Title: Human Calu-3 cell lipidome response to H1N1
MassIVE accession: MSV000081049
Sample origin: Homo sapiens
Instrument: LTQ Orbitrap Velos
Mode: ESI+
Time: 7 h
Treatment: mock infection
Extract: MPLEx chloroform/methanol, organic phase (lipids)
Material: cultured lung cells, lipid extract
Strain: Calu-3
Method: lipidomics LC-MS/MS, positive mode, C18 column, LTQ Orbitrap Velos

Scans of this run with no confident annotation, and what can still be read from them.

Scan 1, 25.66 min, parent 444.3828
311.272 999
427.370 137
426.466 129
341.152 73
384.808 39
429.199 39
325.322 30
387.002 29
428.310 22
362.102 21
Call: Ion formula probably C29H50NO2+. Estimated probability 0.75.
Peak assignments: m/z 311.272 C23H35+

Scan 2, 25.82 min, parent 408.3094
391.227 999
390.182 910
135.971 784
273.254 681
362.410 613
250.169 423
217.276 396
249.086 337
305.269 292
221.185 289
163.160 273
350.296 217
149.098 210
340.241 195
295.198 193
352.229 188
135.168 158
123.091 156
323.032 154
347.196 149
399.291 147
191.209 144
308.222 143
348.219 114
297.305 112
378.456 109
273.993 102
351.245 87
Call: Ion formula probably C24H42NO4+. A better scan would help confirm this. Much of the strong signal is not assigned to this ion.

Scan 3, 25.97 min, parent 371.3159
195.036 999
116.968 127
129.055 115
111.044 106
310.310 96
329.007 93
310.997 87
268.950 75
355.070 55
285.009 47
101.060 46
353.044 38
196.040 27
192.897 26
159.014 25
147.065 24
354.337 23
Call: Ion formula C22H43O4+; adduct and structure open. Much of the strong signal is not assigned to this ion.

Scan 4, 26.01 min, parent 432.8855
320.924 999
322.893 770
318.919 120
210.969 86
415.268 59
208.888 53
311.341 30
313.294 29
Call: Reads as inorganic or metal-containing ion. Estimated probability 0.80.

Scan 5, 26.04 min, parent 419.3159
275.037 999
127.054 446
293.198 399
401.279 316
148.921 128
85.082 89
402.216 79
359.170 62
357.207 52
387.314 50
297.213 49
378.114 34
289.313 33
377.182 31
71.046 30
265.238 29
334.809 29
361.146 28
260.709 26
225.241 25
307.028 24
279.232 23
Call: Ion formula C26H43O4+; adduct and structure open. A better scan would help confirm this. Much of the strong signal is not assigned to this ion.

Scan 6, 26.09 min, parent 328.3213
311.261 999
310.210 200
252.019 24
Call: Ion formula C20H42NO2+; adduct and structure open. Much of the strong signal is not assigned to this ion.

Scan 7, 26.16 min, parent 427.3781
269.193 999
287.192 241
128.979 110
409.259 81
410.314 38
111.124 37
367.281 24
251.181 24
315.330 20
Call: Ion formula C26H51O4+; adduct and structure open. A better scan would help confirm this. Much of the strong signal is not assigned to this ion.

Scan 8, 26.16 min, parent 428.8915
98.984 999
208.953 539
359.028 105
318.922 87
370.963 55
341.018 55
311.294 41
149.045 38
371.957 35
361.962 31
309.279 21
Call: Likely Tris(1,3-dichloro-2-propyl) phosphate, O=P(OC(CCl)CCl)(OC(CCl)CCl)OC(CCl)CCl or a close isomer (C9H15Cl6O4P, [M+H]+). Estimated probability 0.77.
Possible structures for C9H15Cl6O4P [M+H]+ (probability): Tris(1,3-dichloro-2-propyl) phosphate, O=P(OC(CCl)CCl)(OC(CCl)CCl)OC(CCl)CCl: 0.40 | other: 0.60
Peak assignments: m/z 208.953 C3H8Cl2O4P+

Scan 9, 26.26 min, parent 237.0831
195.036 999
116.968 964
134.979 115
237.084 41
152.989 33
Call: Probably not a sample metabolite as such: calcium adduct ion, CaC8H21O3S+. Estimated probability 0.93.

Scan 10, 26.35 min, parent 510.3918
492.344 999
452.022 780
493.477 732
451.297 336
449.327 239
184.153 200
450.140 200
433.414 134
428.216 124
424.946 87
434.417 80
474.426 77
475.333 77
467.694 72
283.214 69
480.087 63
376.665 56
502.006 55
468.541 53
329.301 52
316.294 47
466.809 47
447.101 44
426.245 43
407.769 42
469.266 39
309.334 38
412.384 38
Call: Ion formula C26H57NO6P+; adduct and structure open. A better scan would help confirm this. Much of the strong signal is not assigned to this ion.

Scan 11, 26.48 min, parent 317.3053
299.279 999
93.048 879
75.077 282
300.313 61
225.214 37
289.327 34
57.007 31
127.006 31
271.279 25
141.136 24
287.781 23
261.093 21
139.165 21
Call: Ion formula probably C19H41O3+. A better scan would help confirm this. Much of the strong signal is not assigned to this ion.

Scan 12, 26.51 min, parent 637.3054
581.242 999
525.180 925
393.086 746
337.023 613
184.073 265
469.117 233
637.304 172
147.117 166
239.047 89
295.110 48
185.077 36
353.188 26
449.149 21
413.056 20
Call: Ion C33H51O8P2+, likely [M+H]+ of C33H50O8P2; structure open. Estimated probability 0.75.
Possible structures for C33H50O8P2 [M+H]+ (probability): CC(C)(C)c1ccc(OP2(=O)OCC3(CO2)COP(=O)(Oc2ccc(C(C)(C)C)cc2C(C)(C)C)OC3)c(C(C)(C)C)c1: 0.38 | other: 0.62
Peak assignments: m/z 147.117 C11H15+ | m/z 184.073 C9H12O4+• | m/z 239.047 C11H12O4P+ | m/z 295.110 C15H20O4P+ | m/z 337.023 C11H15O8P2+ | m/z 393.086 C15H23O8P2+ | m/z 469.117 C21H27O8P2+ | m/z 525.180 C25H35O8P2+ | m/z 581.242 C29H43O8P2+ loss of C4H8 | m/z 637.304 precursor

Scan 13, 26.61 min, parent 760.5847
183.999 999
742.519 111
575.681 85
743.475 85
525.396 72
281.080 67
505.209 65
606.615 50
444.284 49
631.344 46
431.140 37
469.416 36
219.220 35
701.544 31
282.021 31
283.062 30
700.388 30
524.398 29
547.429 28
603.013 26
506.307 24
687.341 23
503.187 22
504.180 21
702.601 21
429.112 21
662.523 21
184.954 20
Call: Ion formula probably C42H83NO8P+.

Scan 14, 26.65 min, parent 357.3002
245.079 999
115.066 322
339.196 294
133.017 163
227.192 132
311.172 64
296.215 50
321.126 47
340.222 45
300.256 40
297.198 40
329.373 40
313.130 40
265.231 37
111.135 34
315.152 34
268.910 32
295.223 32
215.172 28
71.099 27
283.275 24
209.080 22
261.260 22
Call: Ion formula C21H41O4+; adduct and structure open. A better scan would help confirm this. Much of the strong signal is not assigned to this ion.

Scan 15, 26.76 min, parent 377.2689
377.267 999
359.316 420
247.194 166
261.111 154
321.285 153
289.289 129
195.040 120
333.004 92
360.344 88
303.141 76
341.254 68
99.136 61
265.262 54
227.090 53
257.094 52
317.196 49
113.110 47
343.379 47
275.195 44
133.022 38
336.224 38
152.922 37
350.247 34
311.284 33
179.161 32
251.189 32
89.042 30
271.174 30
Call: Ion formula probably C23H37O4+. A better scan would help confirm this.

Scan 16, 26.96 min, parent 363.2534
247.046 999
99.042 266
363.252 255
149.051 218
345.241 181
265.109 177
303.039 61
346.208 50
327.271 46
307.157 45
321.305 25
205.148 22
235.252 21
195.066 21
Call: Ion formula C22H35O4+; adduct and structure open. A better scan would help confirm this. Much of the strong signal is not assigned to this ion.

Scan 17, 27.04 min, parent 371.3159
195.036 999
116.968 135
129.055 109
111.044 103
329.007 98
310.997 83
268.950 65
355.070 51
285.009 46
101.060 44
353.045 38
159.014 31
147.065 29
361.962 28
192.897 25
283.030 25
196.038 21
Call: Ion formula C22H43O4+; adduct and structure open. Much of the strong signal is not assigned to this ion.

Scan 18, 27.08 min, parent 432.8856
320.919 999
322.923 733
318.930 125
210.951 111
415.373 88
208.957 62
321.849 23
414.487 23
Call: Reads as inorganic or metal-containing ion. A better scan would help confirm this. Estimated probability 0.78.

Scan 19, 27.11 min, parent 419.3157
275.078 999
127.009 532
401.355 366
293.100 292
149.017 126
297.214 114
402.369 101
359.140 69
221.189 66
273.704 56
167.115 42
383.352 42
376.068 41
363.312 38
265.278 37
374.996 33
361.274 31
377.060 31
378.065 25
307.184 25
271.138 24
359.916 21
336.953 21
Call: Ion formula C26H43O4+; adduct and structure open. A better scan would help confirm this. Much of the strong signal is not assigned to this ion.
